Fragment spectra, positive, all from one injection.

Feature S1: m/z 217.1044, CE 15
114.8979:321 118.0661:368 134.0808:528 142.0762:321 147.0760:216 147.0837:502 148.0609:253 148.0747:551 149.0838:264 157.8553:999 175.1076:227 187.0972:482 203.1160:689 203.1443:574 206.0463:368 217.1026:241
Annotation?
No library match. No formula scored well. By mass alone: 147.0760 C5H11N2O3+. RT 284 s.

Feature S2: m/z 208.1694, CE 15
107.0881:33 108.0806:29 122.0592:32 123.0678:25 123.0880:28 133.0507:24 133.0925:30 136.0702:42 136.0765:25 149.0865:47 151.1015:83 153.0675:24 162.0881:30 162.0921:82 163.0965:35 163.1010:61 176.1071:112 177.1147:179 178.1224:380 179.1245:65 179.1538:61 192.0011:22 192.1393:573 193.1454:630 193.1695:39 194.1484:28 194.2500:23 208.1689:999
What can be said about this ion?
Best ion formula, uncertain: C13H22NO+. (p = 0.57). RT 291 s.
Chance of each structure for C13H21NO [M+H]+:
  0.13 CC(C)(C)c1ccc(O)c(C(C)(C)C)n1 (in silico)
  0.87 not listed
Peak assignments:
  108.0806 = C7H10N+ (C6H12O lost)
  122.0592 = C7H8NO+ (C6H14 lost)
  178.1224 = C11H16NO+ (C2H6 lost)
  192.1393 = C12H18NO+ (CH4 lost)
  193.1454 = C12H19NO+•
  208.1689 = precursor

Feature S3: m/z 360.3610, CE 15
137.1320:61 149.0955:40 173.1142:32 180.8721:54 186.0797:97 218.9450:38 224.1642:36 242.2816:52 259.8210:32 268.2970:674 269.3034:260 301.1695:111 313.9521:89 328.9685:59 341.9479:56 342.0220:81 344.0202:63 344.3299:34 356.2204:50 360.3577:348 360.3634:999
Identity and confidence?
Best ion formula, uncertain: C25H46N+. RT 278 s.

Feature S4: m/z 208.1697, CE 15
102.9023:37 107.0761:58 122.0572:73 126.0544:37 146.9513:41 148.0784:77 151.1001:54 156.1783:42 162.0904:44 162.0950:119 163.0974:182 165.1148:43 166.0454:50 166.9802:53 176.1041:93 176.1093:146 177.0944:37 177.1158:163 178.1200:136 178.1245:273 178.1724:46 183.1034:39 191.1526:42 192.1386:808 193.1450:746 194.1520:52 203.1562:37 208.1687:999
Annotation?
Best ion formula, uncertain: C13H22NO+. A better scan would help confirm this. RT 322 s.

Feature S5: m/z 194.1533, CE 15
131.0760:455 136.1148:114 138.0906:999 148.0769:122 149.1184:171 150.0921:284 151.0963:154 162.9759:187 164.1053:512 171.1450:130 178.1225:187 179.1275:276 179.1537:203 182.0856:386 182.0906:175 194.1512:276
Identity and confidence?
Best ion formula, uncertain: C12H20NO+. Much of the strong signal is not assigned to this ion. RT 280 s.

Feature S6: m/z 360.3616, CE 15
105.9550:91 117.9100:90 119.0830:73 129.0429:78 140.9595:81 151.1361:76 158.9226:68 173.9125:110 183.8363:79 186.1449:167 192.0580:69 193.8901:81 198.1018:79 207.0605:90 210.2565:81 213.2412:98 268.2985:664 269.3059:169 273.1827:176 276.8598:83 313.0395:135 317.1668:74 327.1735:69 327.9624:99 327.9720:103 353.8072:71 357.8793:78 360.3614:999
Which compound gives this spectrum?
Tentatively Cetalkonium, CCCCCCCCCCCCCCCC[N+](C)(C)Cc1ccccc1 or a related isomer (C25H46N, [M]+). RT 325 s.

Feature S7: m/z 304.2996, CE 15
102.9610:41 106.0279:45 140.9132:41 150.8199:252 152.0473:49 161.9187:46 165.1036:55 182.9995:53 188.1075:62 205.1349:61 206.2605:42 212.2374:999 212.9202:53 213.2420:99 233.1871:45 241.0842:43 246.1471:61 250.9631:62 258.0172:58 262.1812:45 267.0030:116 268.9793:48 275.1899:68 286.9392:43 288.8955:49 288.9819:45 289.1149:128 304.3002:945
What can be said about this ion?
Tentatively Benzododecinium, CCCCCCCCCCCC[N+](C)(C)Cc1ccccc1 or a related isomer (C21H38N, [M]+). Likely class: Benzene and substituted derivatives. (p = 0.56). RT 334 s.
Chance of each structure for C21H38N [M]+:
  0.56 Benzododecinium, CCCCCCCCCCCC[N+](C)(C)Cc1ccccc1
  0.44 not listed
Peak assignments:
  212.2374 = C14H30N+ (C7H8 lost)
  304.3002 = precursor

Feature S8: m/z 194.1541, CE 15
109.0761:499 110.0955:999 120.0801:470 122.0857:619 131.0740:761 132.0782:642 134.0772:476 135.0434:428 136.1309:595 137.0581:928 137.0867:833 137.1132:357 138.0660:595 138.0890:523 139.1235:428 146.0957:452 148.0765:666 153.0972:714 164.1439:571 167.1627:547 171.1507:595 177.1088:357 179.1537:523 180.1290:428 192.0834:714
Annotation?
Best ion formula, uncertain: C12H20NO+. Much of the strong signal is not assigned to this ion. RT 296 s.

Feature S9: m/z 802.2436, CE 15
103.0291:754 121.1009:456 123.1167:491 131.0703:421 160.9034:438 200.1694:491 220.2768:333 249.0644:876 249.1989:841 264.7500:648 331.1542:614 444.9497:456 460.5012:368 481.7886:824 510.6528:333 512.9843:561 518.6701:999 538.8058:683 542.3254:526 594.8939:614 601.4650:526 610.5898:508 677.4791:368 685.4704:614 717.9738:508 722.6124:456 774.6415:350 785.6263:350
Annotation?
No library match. No formula scored well. By mass alone: 123.1167 C9H15+, 121.1009 C9H13+. RT 308 s.

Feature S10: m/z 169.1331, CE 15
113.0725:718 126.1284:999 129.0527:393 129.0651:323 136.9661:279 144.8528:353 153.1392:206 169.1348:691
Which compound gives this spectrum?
Best ion formula, uncertain: C9H17N2O+. RT 280 s.

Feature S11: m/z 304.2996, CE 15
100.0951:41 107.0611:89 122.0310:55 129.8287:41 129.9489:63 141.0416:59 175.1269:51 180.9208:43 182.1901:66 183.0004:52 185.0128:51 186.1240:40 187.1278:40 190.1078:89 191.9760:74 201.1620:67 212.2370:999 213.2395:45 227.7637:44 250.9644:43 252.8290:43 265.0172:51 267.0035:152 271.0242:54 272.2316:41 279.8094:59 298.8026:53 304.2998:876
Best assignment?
Tentatively Benzododecinium, CCCCCCCCCCCC[N+](C)(C)Cc1ccccc1 or a related isomer (C21H38N, [M]+). Likely class: Benzene and substituted derivatives. (p = 0.56). RT 318 s.
Chance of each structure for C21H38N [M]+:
  0.56 Benzododecinium, CCCCCCCCCCCC[N+](C)(C)Cc1ccccc1
  0.44 not listed
Peak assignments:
  182.1901 = C12H24N+ (C9H14 lost)
  212.2370 = C14H30N+ (C7H8 lost)
  304.2998 = precursor

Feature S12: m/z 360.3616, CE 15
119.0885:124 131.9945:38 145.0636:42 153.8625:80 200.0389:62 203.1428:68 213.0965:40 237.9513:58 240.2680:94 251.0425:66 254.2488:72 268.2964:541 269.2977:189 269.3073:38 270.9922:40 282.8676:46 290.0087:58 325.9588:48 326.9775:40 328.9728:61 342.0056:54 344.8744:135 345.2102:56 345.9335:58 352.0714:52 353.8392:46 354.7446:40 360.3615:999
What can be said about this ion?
Best ion formula, uncertain: C25H46N+. RT 294 s.

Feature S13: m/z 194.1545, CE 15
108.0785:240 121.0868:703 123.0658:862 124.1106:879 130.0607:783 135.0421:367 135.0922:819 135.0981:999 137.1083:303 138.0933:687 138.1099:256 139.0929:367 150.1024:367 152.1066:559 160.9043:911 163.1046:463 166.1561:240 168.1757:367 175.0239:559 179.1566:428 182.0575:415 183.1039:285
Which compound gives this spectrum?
Best ion formula, uncertain: C12H20NO+. A better scan would help confirm this. Much of the strong signal is not assigned to this ion. RT 332 s.

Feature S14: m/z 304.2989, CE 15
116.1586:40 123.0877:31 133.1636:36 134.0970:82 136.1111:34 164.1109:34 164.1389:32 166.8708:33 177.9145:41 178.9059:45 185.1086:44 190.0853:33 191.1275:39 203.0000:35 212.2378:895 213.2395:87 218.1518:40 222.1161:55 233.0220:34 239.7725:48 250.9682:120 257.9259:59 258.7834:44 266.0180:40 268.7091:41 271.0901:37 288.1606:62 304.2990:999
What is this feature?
Tentatively Benzododecinium, CCCCCCCCCCCC[N+](C)(C)Cc1ccccc1 or a related isomer (C21H38N, [M]+). Likely class: Benzene and substituted derivatives. (p = 0.56). RT 285 s.
Chance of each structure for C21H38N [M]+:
  0.56 Benzododecinium, CCCCCCCCCCCC[N+](C)(C)Cc1ccccc1
  0.44 not listed
Peak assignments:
  134.0970 = C9H12N+ (C12H26 lost)
  212.2378 = C14H30N+ (C7H8 lost)
  304.2990 = precursor

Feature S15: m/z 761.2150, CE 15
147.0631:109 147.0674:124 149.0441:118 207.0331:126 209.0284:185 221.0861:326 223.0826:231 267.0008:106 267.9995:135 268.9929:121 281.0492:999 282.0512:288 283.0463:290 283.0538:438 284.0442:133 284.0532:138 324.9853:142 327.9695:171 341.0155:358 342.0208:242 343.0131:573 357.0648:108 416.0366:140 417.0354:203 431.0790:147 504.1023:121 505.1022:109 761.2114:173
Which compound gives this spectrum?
Likely siloxane background ion. (p = 0.95). RT 291 s.

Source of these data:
Acquired on: Waters SYNAPT G2-S
